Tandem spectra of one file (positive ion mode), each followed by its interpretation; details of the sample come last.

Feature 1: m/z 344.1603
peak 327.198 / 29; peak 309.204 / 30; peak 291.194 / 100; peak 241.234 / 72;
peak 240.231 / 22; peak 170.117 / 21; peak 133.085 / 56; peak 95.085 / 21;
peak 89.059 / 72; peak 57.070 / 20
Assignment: Fragments with one fitting formula: 170.117 C9H16NO2+, 133.085 C6H13O3+, 95.085 C7H11+, 89.059 C4H9O2+, 57.070 C4H9+. RT 540 s.

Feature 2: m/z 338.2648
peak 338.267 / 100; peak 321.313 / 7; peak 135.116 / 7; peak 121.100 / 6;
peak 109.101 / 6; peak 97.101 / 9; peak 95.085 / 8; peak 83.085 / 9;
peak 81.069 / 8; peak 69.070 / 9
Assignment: Fragments with one fitting formula: 135.116 C10H15+, 121.100 C9H13+, 109.101 C8H13+, 97.101 C7H13+, 95.085 C7H11+, 83.085 C6H11+, 81.069 C6H9+, 69.070 C5H9+. RT 540 s.

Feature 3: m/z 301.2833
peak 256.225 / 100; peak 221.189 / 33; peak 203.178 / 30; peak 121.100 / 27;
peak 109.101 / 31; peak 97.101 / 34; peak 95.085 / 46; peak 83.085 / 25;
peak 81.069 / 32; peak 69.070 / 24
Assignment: Neutral losses: C2H7N to 256.225. Fragments with one fitting formula: 97.101 C7H13+, 95.085 C7H11+, 83.085 C6H11+, 81.069 C6H9+, 69.070 C5H9+. Candidate ion formulas, none certain: C17H37N2O2+, score 0.25. RT 547 s.

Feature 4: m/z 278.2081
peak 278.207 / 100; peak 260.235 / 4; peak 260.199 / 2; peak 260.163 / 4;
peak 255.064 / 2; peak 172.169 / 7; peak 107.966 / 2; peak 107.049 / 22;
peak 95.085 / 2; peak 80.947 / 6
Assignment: Fragments with one fitting formula: 172.169 C10H22NO+, 95.085 C7H11+. RT 550 s.

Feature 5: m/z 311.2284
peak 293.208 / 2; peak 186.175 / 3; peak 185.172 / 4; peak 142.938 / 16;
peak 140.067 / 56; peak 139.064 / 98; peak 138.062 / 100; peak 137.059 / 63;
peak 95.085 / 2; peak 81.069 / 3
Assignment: Ion formula probably C17H31N2O3+. Some main peaks are unassigned, so the spectrum may be mixed. RT 553 s.

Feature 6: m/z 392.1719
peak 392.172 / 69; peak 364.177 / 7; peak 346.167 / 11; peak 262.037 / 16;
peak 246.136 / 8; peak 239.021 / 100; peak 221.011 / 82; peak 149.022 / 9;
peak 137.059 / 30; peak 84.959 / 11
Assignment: Neutral losses: CH2O2 to 346.167. Fragments with one fitting formula: 137.059 C8H9O2+. RT 554 s.

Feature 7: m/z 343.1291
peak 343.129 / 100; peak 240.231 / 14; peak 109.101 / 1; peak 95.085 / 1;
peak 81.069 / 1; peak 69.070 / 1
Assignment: Fragments with one fitting formula: 109.101 C8H13+, 95.085 C7H11+, 81.069 C6H9+. RT 556 s.

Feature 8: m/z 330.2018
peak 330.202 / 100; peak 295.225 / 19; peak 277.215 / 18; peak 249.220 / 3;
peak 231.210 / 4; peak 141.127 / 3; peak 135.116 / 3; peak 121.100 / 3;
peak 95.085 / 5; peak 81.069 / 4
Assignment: Fragments with one fitting formula: 141.127 C9H17O+, 135.116 C10H15+, 121.100 C9H13+, 95.085 C7H11+, 81.069 C6H9+. RT 557 s.

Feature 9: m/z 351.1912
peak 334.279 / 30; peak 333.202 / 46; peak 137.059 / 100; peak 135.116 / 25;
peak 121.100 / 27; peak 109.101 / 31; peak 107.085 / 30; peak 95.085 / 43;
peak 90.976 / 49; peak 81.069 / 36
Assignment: C18H32KO4+; most likely C18H32O4 as [M+K]+. No structure assigned. This ion alone may not settle the call. Confidence 0.85. RT 562 s.
Peak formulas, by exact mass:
  81.069 C6H9+
  95.085 C7H11+
  107.085 C8H11+
  109.101 C8H13+
  121.100 C9H13+
  135.116 C10H15+
  137.059 C8H9O2+

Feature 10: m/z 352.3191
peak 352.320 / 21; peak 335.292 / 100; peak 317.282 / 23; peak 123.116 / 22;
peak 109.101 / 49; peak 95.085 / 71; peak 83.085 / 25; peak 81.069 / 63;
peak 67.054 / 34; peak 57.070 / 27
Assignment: Tentatively the lipid FA 22:3 (C22H38O2, [M+NH4]+). Confidence 0.51. RT 566 s.
Peak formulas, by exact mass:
  57.070 C4H9+
  67.054 C5H7+
  81.069 C6H9+
  83.085 C6H11+
  95.085 C7H11+
  109.101 C8H13+
  123.116 C9H15+
  317.282 C22H37O+
  335.292 C22H39O2+
  352.320 C22H42NO2+ precursor

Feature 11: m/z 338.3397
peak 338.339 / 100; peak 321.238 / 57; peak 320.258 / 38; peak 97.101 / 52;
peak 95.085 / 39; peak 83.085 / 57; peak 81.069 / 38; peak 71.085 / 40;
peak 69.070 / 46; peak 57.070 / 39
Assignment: Tentatively the lipid FA 22:1 amide (C22H43NO, [M+H]+). Confidence 0.57. RT 575 s.
Peak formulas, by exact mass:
  57.070 C4H9+
  69.070 C5H9+
  71.085 C5H11+
  81.069 C6H9+
  83.085 C6H11+
  95.085 C7H11+
  97.101 C7H13+
  338.339 C22H44NO+ precursor

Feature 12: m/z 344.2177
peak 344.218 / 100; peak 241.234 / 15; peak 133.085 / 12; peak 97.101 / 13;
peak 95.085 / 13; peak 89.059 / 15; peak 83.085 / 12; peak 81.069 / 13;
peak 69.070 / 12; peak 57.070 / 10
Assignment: Fragments with one fitting formula: 133.085 C6H13O3+, 97.101 C7H13+, 95.085 C7H11+, 89.059 C4H9O2+, 83.085 C6H11+, 81.069 C6H9+, 69.070 C5H9+, 57.070 C4H9+. RT 578 s.

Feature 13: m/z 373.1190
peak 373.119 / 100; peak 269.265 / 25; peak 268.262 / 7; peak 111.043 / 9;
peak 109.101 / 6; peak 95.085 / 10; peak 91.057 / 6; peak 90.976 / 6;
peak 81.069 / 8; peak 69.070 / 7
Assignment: Fragments with one fitting formula: 111.043 C6H7O2+, 109.101 C8H13+, 95.085 C7H11+, 81.069 C6H9+, 69.070 C5H9+. RT 580 s.

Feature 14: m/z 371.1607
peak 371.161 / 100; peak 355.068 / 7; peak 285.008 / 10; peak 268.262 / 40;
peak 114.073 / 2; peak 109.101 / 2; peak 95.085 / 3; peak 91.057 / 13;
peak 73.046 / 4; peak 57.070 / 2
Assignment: Reads as siloxane background ion. Confidence 0.95. RT 585 s.

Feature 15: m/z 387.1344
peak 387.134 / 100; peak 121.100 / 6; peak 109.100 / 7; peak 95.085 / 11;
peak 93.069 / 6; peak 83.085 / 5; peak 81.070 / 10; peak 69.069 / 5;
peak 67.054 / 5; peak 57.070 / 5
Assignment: Fragments with one fitting formula: 121.100 C9H13+, 109.100 C8H13+, 95.085 C7H11+, 93.069 C7H9+, 83.085 C6H11+, 81.070 C6H9+, 69.069 C5H9+, 67.054 C5H7+, 57.070 C4H9+. RT 592 s.

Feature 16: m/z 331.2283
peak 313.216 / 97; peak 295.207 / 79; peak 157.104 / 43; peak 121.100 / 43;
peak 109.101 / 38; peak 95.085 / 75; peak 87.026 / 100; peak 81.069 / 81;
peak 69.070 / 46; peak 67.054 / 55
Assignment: Neutral losses: 2 H2O to 295.207. Fragments with one fitting formula: 121.100 C9H13+, 109.101 C8H13+, 95.085 C7H11+, 81.069 C6H9+, 69.070 C5H9+, 67.054 C5H7+. RT 593 s.

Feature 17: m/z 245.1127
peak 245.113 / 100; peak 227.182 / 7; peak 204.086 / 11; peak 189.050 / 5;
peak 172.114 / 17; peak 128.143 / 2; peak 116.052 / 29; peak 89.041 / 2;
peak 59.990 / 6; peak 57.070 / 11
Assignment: Ion formula probably C11H21N2S2+. Confidence 0.62. RT 596 s.
Peak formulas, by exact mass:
  57.070 C4H9+
  59.990 CH2NS+
  89.041 C4H9S+
  116.052 C5H10NS+
  128.143 C8H18N+
  172.114 C9H18NS+
  189.050 C7H13N2S2+
  204.086 C9H18NS2+
  245.113 C11H21N2S2+ precursor

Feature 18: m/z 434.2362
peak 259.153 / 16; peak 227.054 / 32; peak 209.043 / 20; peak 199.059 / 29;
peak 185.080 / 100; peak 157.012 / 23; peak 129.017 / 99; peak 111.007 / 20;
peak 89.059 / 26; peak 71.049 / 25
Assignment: Ion formula probably C20H36NO9+. Confidence 0.51. RT 599 s.
Peak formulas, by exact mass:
  71.049 C4H7O+
  89.059 C4H9O2+
  111.007 C5H3O3+
  129.017 C5H5O4+
  157.012 C6H5O5+
  185.080 C9H13O4+
  199.059 C9H11O5+
  209.043 C10H9O5+
  227.054 C10H11O6+
  259.153 C13H23O5+

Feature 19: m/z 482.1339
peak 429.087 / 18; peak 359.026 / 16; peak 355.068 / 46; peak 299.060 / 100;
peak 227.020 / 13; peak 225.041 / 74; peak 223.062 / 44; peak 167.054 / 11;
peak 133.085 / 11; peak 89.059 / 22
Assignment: Reads as siloxane background ion. Confidence 0.95. RT 600 s.

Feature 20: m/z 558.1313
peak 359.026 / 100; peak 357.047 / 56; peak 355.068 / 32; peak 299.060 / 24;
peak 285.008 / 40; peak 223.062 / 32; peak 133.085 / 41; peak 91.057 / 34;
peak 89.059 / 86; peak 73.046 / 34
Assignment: Reads as siloxane background ion. Confidence 0.95. RT 603 s.

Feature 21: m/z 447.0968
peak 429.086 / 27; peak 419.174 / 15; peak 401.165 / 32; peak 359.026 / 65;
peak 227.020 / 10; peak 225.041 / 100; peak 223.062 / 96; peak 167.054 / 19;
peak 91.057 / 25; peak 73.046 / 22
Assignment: Reads as siloxane background ion. Confidence 0.95. RT 604 s.

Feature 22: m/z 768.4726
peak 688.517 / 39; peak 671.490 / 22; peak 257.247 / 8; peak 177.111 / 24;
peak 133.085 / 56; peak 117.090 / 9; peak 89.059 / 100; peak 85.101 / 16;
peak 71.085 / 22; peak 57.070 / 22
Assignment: C34H74NO15S+; most likely C34H70O15S as [M+NH4]+. No structure assigned. Confidence 0.78. RT 606 s.
Peak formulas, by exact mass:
  57.070 C4H9+
  71.085 C5H11+
  85.101 C6H13+
  89.059 C4H9O2+
  117.090 C6H13O2+
  133.085 C6H13O3+
  177.111 C8H17O4+
  257.247 C16H33O2+
  671.490 C34H71O12+
Ranked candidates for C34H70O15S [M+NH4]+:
  CCCCCCCCCCCCOCCOCCOCCOCCOCCOCCOCCOCCOCCOCCOCCOS(=O)(=O)O, p=47%
  something else, p=53%

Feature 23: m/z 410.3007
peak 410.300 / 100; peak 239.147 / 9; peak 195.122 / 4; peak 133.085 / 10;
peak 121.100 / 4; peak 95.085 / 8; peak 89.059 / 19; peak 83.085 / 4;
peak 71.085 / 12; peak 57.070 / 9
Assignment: Fragments with one fitting formula: 133.085 C6H13O3+, 121.100 C9H13+, 95.085 C7H11+, 89.059 C4H9O2+, 83.085 C6H11+, 71.085 C5H11+, 57.070 C4H9+. Candidate ion formulas, none certain: C20H45NO5P+, score 0.39. RT 610 s.

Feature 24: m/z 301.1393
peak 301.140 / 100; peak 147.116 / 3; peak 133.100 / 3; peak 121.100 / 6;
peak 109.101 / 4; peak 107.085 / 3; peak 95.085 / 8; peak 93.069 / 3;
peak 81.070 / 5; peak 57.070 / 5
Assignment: Ion formula probably C16H22NaO4+. Confidence 0.59. RT 611 s.
Peak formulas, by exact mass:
  57.070 C4H9+
  81.070 C6H9+
  93.069 C7H9+
  95.085 C7H11+
  107.085 C8H11+
  109.101 C8H13+
  121.100 C9H13+
  133.100 C10H13+
  147.116 C11H15+
  301.140 C16H22NaO4+ precursor

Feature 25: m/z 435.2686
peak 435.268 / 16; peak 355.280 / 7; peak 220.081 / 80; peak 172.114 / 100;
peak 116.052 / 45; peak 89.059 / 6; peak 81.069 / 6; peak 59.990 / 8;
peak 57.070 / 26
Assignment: Ion formula probably C23H40NaO6+. This ion alone may not settle the call. Some main peaks are unassigned, so the spectrum may be mixed. RT 612 s.

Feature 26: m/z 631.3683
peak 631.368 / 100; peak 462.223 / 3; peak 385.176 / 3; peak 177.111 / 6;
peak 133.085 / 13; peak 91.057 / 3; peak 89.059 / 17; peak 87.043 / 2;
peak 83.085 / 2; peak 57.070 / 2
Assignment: C36H52N2NaO6+; most likely C36H52N2O6 as [M+Na]+. No structure assigned. This ion alone may not settle the call. Confidence 0.86. RT 612 s.
Peak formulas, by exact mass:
  57.070 C4H9+
  83.085 C6H11+
  87.043 C4H7O2+
  385.176 C24H26NaO3+
  462.223 C26H33NNaO5+
  631.368 C36H52N2NaO6+ precursor

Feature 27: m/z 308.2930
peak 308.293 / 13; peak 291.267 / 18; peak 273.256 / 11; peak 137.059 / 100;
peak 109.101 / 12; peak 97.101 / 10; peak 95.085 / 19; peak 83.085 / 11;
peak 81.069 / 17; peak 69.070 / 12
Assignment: Ion formula probably C20H38NO+. Confidence 0.82. RT 614 s.
Peak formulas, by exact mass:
  69.070 C5H9+
  81.069 C6H9+
  83.085 C6H11+
  95.085 C7H11+
  97.101 C7H13+
  109.101 C8H13+
  273.256 C20H33+
  291.267 C20H35O+
  308.293 C20H38NO+ precursor

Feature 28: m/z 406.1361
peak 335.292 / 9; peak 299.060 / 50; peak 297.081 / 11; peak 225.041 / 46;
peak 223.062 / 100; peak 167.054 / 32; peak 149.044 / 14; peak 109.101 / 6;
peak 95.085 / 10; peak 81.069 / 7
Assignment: Reads as siloxane background ion. Confidence 0.95. RT 614 s.

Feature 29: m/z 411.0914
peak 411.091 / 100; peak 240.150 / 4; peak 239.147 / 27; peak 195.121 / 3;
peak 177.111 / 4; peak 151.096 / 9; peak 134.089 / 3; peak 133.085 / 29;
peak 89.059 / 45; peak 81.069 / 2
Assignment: Fragments with one fitting formula: 151.096 C6H15O4+, 133.085 C6H13O3+, 89.059 C4H9O2+, 81.069 C6H9+. RT 614 s.

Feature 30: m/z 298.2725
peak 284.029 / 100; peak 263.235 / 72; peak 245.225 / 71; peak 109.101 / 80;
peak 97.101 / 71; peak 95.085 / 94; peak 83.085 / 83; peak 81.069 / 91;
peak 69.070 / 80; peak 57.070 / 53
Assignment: Ion formula C18H36NO2+; adduct and structure open. Confidence 1.00. RT 614 s.
Peak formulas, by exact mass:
  57.070 C4H9+
  69.070 C5H9+
  81.069 C6H9+
  83.085 C6H11+
  95.085 C7H11+
  97.101 C7H13+
  109.101 C8H13+
  245.225 C18H29+
  263.235 C18H31O+

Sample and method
This injection: method: laboratory 30; run type: pooled QC
Dataset: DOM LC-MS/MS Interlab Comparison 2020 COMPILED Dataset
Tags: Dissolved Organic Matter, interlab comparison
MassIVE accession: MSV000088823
